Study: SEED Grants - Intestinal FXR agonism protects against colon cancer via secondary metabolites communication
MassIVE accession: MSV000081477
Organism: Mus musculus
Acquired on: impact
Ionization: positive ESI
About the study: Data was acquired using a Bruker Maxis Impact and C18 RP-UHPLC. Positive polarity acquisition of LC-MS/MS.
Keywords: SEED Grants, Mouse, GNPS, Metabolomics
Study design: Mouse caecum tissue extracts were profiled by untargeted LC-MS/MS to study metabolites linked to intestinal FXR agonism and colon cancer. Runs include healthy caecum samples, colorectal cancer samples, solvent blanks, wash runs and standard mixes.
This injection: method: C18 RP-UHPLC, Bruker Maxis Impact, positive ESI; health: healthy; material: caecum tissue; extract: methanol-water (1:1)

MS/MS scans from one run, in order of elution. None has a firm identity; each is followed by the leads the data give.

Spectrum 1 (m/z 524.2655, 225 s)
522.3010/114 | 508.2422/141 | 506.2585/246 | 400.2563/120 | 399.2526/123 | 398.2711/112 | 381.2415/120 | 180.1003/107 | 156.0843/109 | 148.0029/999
C25H43NNaO7S+; most likely C25H43NO7S as [M+Na]+. No structure assigned. Class: Steroids and steroid derivatives.

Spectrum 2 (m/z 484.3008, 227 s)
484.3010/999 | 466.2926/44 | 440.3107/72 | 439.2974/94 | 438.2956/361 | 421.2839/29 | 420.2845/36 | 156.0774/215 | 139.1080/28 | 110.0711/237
Precursor loses CO2 to 440.3107, CH2O2 to 438.2956, CH2O2 + H2O to 420.2845. Small ions: 110.0711 C5H8N3+. Commonly read as 110.0711 (histidine immonium), though other structures fit. Formula candidates: C24H42N3O7+ (score 0.63, explains 60%). The first would be C24H41N3O7 as [M+H]+. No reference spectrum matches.

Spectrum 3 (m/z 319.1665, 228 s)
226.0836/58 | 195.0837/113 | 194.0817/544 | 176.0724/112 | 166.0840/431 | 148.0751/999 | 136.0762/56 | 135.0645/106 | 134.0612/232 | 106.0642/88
C17H23N2O4+; most likely C17H22N2O4 as [M+H]+. No structure assigned.

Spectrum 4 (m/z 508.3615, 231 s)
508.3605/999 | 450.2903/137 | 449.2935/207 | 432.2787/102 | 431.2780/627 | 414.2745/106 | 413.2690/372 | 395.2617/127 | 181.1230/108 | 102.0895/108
Best ion formula, uncertain: C29H50NO6+. This scan alone may not settle the call.

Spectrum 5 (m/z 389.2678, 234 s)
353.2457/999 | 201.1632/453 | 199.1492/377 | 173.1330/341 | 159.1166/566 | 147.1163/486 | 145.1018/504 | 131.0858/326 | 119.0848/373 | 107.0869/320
Precursor loses 2 H2O to 353.2457. C24H37O4+; most likely C24H36O4 as [M+H]+. No structure assigned. Class: Steroids and steroid derivatives.

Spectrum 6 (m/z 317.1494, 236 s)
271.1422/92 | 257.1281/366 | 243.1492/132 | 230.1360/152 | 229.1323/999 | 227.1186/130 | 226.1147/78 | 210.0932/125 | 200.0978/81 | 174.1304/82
Precursor loses C2H4O2 to 257.1281, C2H2O3 to 243.1492. C17H21N2O4+; most likely C17H20N2O4 as [M+H]+. No structure assigned.

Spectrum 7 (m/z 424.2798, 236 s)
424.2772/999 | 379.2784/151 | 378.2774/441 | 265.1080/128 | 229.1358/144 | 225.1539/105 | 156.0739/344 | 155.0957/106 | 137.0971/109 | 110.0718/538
No formula scored well. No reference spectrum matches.

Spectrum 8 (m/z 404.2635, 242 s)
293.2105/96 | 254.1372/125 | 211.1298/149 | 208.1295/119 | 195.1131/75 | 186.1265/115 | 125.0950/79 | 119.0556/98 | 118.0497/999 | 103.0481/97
Best ion formula, uncertain: C20H38NO7+.
Candidates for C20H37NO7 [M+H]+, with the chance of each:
- CC(CCCCCCCCCCCCC(=O)N(O)C(C(=O)O)C(C)O)C(=O)O, p=0.05
- CC(O)C(C(=O)O)N(O)C(=O)CCCCCCCCCCCCCCC(=O)O, p=0.05
- none of these, p=0.90

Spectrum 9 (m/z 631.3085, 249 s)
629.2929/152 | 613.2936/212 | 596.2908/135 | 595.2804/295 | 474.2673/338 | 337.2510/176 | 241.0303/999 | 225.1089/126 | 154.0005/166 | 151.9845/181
No formula scored well. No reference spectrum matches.

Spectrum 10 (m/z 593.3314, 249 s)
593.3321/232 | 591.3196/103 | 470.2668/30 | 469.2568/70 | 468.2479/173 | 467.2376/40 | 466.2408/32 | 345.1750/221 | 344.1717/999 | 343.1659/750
C33H45N4O6+; most likely C33H44N4O6 as [M+H]+. No structure assigned. Class: Tetrapyrroles and derivatives.
Candidates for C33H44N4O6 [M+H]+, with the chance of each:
- CCC1=C(C)C(=O)NC1CC1=NC(=Cc2[nH]c(CC3NC(=O)C(CC)C3C)c(C)c2CCC(=O)O)C(CCC(=O)O)=C1C (in silico), p=0.12
- CCC=C(C)C(Cc1[nH]c(C=C2N=C(CC3NC(=O)C(C)=C3CC)C(C)=C2CCC(=O)O)c(CCC(=O)O)c1C)NC=O, p=0.04
- none of these, p=0.84

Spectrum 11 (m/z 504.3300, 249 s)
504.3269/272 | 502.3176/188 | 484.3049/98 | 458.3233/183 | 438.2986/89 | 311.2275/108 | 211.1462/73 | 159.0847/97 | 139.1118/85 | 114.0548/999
Precursor loses CH2O2 to 458.3233. Best ion formula, uncertain: C29H46NO6+. This scan alone may not settle the call.

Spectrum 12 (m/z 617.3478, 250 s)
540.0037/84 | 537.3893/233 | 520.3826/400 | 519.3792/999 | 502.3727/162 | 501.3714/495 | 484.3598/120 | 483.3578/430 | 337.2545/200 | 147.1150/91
Precursor loses SO3 to 537.3893. No formula scored well. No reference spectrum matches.

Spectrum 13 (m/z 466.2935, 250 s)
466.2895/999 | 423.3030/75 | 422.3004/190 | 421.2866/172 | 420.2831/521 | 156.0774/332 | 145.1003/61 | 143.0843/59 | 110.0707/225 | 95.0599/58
Small ions: 145.1003 C11H13+, 110.0707 C5H8N3+, 95.0599 C5H7N2+. Commonly read as 110.0707 (histidine immonium), though other structures fit. No formula scored well. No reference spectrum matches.

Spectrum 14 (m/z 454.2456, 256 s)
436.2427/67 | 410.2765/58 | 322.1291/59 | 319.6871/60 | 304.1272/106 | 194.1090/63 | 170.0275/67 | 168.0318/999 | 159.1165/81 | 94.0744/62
Small ions: 159.1165 C12H15+. No formula scored well. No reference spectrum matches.

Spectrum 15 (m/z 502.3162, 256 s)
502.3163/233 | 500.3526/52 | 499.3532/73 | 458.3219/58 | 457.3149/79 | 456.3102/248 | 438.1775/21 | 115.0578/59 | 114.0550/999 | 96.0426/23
Precursor loses CH2O2 to 456.3102. Best ion formula, uncertain: C29H44NO6+. This scan alone may not settle the call.

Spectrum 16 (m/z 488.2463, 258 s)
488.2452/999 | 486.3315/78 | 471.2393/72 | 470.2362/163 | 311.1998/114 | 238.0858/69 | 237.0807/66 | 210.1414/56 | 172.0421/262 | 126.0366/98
Precursor loses H2O to 470.2362. No formula scored well. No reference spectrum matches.

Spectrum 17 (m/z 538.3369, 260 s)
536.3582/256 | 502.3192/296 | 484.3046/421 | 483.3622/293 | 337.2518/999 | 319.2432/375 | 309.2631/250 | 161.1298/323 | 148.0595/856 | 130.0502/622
Precursor loses 3 H2O to 484.3046. Composition C29H48NO8+; not identified further.

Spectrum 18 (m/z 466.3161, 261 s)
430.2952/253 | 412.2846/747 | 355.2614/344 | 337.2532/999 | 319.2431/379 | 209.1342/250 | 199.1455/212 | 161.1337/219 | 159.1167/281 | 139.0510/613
Precursor loses 2 H2O to 430.2952, 3 H2O to 412.2846. Tentatively glycohyocholic acid, CC(CCC(=O)NCC(=O)O)C1CCC2C3C(O)C(O)C4CC(O)CCC4(C)C3CCC12C or a related isomer (C26H43NO6, [M+H]+). Class: Steroids and steroid derivatives.
Candidates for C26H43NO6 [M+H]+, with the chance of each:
- CC(CCC(=O)NCC(=O)O)C1CCC2C3(O)CCC4CC(O)CCC4(C)C3CC(O)C12C, p=0.04
- glycohyocholic acid, CC(CCC(=O)NCC(=O)O)C1CCC2C3C(O)C(O)C4CC(O)CCC4(C)C3CCC12C, p=0.04
- CC(CCC(=O)NCC(=O)O)C1CCC2C3CC(O)C4(O)CC(O)CCC4(C)C3CCC12C, p=0.04
- none of these, p=0.88

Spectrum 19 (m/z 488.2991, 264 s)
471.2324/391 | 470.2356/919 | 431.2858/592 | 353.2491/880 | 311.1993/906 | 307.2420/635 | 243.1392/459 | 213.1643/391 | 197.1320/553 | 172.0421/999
Best ion formula, uncertain: C26H43NNaO6+. This scan alone may not settle the call.

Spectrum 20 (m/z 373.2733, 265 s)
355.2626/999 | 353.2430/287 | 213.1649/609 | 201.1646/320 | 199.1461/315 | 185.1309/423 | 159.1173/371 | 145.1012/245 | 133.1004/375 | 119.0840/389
Precursor loses H2O to 355.2626. Composition C24H37O3+; not identified further.

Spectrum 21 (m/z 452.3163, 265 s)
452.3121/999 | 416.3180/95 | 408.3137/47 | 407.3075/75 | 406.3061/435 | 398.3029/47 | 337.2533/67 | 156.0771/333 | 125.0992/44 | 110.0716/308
No formula scored well. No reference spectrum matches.

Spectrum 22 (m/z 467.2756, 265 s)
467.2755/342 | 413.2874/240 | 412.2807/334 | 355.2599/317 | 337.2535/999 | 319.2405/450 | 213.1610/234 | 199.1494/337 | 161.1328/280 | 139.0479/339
Small ions: 161.1328 C12H17+. No formula scored well. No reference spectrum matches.

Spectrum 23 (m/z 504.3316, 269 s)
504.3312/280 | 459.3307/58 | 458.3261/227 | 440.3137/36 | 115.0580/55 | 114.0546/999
Precursor loses CH2O2 to 458.3261. Best ion formula, uncertain: C29H46NO6+. Class: Steroids and steroid derivatives.

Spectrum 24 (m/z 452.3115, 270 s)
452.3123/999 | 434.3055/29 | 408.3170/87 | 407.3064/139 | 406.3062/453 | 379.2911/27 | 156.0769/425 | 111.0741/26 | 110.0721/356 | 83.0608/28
Precursor loses CH2O2 to 406.3062. C24H42N3O5+; most likely C24H41N3O5 as [M+H]+. No structure assigned. This scan alone may not settle the call.
Candidates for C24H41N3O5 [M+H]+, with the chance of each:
- O=C(O)CCCCCCCCCCCCCCCCC(=O)NC(Cc1cnc[nH]1)C(=O)O (in silico), p=0.17
- none of these, p=0.83

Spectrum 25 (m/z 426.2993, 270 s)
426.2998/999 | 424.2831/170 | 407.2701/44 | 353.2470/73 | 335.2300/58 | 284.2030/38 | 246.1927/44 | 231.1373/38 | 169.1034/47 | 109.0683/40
Best ion formula, uncertain: C27H40NO3+.

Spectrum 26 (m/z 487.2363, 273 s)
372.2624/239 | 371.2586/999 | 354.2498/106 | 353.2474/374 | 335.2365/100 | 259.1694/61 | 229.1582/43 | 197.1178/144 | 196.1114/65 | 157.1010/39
Best ion formula, uncertain: C24H39O8S+.

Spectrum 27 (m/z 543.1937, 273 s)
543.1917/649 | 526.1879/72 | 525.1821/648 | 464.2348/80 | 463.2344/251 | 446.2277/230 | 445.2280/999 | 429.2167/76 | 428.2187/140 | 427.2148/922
Precursor loses H2O to 525.1821. Formula candidates: C23H35N4O7S2+ (score 0.10, explains 81%). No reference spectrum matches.

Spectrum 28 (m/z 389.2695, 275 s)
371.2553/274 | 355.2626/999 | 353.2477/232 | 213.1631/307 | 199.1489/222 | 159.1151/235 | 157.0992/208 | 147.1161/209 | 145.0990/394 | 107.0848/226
Precursor loses 2 H2O to 353.2477. Composition C24H37O4+; not identified further. This scan alone may not settle the call.

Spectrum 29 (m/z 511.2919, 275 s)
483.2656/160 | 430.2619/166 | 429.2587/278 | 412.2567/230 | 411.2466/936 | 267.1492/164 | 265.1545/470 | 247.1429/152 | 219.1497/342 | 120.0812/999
Best ion formula, uncertain: C28H39N4O5+.
Candidates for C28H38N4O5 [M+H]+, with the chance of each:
- Bilaid A, CC(C)C(NC(=O)C(N)Cc1ccccc1)C(=O)NC(C(=O)NC(Cc1ccccc1)C(=O)O)C(C)C, p=0.20
- CC(C)C(N)C(=O)NC(Cc1ccccc1)C(=O)NC(Cc1ccccc1)C(=O)NC(C(=O)O)C(C)C (in silico), p=0.03
- none of these, p=0.77

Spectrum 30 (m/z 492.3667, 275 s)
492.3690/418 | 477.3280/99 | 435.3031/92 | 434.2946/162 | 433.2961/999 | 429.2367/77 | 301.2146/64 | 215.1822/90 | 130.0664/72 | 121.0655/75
Best ion formula, uncertain: C29H50NO5+. This scan alone may not settle the call.

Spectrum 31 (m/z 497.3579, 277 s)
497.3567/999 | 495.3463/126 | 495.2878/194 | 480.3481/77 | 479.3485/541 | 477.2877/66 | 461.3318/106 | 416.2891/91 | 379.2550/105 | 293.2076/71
Precursor loses H2O to 479.3485. Best ion formula, uncertain: C27H49N2O6+. This scan alone may not settle the call.

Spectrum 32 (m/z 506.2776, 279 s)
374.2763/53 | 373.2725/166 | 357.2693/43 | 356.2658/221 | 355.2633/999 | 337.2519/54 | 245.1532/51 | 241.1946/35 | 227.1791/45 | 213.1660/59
Composition C24H44NO8S+; not identified further. This scan alone may not settle the call.

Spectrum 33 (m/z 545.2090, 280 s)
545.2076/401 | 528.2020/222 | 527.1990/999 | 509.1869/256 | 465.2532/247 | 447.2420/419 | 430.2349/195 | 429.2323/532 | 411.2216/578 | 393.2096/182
Precursor loses H2O to 527.1990, 2 H2O to 509.1869, SO3 to 465.2532. Formula candidates: C23H37N4O7S2+ (score 0.11, explains 88%). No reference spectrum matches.

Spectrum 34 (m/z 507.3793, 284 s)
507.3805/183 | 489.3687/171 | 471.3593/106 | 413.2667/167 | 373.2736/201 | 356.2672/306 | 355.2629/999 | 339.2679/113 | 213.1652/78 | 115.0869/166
Precursor loses H2O to 489.3687, 2 H2O to 471.3593. C29H51N2O5+; most likely C29H50N2O5 as [M+H]+. No structure assigned. Much of the strong signal is not assigned to this ion.
